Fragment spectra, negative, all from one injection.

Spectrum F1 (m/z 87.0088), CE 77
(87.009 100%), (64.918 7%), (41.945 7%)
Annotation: Composition C3H3O3-; not identified further. A better scan would help confirm this. Eluted at 238 s.

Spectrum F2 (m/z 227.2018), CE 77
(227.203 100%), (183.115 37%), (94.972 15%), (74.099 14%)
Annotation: Composition C14H27O2-; not identified further. Eluted at 238 s.

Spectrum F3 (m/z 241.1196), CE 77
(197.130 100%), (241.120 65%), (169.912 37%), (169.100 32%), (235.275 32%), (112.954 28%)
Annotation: Likely formula C11H18N2O4 ([M-H]-, ion C11H17N2O4-). Eluted at 238 s.

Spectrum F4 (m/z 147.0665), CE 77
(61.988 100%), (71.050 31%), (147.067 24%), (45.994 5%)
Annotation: Composition C6H11O4-; not identified further. Some main peaks are unassigned, so the spectrum may be mixed. The spectrum may be mixed. Eluted at 239 s.

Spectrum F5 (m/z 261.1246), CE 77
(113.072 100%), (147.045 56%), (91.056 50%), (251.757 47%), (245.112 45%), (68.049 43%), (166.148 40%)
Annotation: Tentative composition C14H17N2O3-. A better scan would help confirm this. (p = 0.87). Eluted at 239 s.
Possible structures for C14H18N2O3 [M-H]- (probability): Prolylyphenylalanine, O=C(O)C(Cc1ccccc1)NC(=O)C1CCCN1 (12%); none of these (88%)
Annotated peaks: 91.056: C7H7-; 113.072: C5H9N2O-; 147.045: C9H7O2-

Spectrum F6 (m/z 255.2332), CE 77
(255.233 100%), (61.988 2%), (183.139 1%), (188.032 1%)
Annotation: Composition C16H31O2-; not identified further. Eluted at 239 s.

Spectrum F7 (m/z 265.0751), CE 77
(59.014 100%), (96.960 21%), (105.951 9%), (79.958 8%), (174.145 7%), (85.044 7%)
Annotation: Composition C10H17O6S-; not identified further. A better scan would help confirm this. (p = 0.92). Eluted at 239 s.
Annotated peaks: 59.014: C2H3O2-; 96.960: HO4S-

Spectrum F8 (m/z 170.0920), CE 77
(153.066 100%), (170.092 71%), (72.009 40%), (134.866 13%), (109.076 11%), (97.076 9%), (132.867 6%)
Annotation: Neutral losses: NH3 to 153.066. Eluted at 240 s.

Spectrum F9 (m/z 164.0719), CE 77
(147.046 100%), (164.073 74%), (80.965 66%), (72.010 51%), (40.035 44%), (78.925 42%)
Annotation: Tentatively Phenylalanine, NC(Cc1ccccc1)C(=O)O or a related isomer (C9H11NO2, [M-H]-). Eluted at 240 s.

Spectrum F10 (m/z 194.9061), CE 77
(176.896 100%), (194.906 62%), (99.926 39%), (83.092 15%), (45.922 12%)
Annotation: Reads as inorganic or metal-containing ion. (p = 0.65). Eluted at 240 s.

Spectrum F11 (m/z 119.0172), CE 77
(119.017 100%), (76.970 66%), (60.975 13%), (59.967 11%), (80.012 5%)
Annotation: Tentative composition C4H7O2S-. Likely class: Sulfonyls. (p = 0.51). Eluted at 240 s.
Annotated peaks: 60.975: CHOS-; 76.970: CHO2S-; 119.017: C4H7O2S- (precursor)

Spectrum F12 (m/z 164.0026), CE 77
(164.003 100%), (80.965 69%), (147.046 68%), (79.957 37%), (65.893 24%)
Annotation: Likely formula C4H7NO4S ([M-H]-, ion C4H6NO4S-). (p = 0.88) The spectrum may be mixed. Eluted at 241 s.
Possible structures for C4H7NO4S [M-H]- (probability): 4-imino-1-oxobutane-2-sulfonic acid, N=CCC(C=O)S(=O)(=O)O (8%); 5-oxopyrrolidine-2-sulfonic acid, O=C1CCC(S(=O)(=O)O)N1 (3%); none of these (89%)
Annotated peaks: 80.965: HO3S-; 164.003: C4H6NO4S- (precursor)

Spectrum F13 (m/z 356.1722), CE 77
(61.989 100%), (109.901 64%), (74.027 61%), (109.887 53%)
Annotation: Tentative composition C17H26NO7-. Some main peaks are unassigned, so the spectrum may be mixed. Eluted at 242 s.

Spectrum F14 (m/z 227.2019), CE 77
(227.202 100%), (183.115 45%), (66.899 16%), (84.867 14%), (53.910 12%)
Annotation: Composition C14H27O2-; not identified further. The spectrum may be mixed. Eluted at 242 s.

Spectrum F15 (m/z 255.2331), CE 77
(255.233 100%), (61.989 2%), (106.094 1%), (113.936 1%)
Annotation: Composition C16H31O2-; not identified further. Eluted at 242 s.

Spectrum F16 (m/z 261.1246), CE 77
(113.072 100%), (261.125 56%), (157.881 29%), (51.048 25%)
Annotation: Likely formula C14H18N2O3 ([M-H]-, ion C14H17N2O3-). Likely class: Carboxylic acids and derivatives. (p = 0.78). Eluted at 242 s.
Annotated peaks: 113.072: C5H9N2O-; 261.125: C14H17N2O3- (precursor)

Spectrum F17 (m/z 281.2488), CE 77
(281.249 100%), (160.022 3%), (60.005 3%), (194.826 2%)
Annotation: Composition C18H33O2-; not identified further. Possibly formed in the source. Eluted at 243 s.

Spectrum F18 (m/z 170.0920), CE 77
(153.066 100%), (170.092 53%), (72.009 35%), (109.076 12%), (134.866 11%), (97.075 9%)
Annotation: Neutral losses: NH3 to 153.066. Eluted at 243 s.

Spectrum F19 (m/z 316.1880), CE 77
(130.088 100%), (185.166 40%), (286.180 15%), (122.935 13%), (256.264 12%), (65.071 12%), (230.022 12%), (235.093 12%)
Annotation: Likely formula C14H27N3O5 ([M-H]-, ion C14H26N3O5-). Likely class: Carboxylic acids and derivatives. A better scan would help confirm this. (p = 0.93). Eluted at 243 s.
Possible structures for C14H27N3O5 [M-H]- (probability): Ser-Val-Ile, CCC(C)C(NC(=O)C(NC(=O)C(N)CO)C(C)C)C(=O)O (10%); Ser-Val-Leu, CC(C)CC(NC(=O)C(NC(=O)C(N)CO)C(C)C)C(=O)O (6%); none of these (84%)
Annotated peaks: 130.088: C6H12NO2-; 185.166: C10H21N2O-

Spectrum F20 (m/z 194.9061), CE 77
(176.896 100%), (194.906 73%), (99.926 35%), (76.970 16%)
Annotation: Reads as inorganic or metal-containing ion. (p = 0.80). Eluted at 244 s.

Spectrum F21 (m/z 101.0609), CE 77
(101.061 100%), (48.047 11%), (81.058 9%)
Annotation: Composition C5H9O2-; not identified further. A better scan would help confirm this. Eluted at 244 s.

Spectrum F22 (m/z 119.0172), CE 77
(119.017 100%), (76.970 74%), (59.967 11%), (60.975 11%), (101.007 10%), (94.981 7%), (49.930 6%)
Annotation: Tentative composition C4H7O2S-. Likely class: Sulfonyls. (p = 0.51). Eluted at 244 s.
Annotated peaks: 60.975: CHOS-; 76.970: CHO2S-; 101.007: C4H5OS-; 119.017: C4H7O2S- (precursor)

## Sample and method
Source: Escherichia coli
Mass spectrometer: Thermo Orbitrap Exploris 240
Run details: strain: clinical isolate; dose: 4x MIC; time: 4 h; material: bacterial cell pellet
Title: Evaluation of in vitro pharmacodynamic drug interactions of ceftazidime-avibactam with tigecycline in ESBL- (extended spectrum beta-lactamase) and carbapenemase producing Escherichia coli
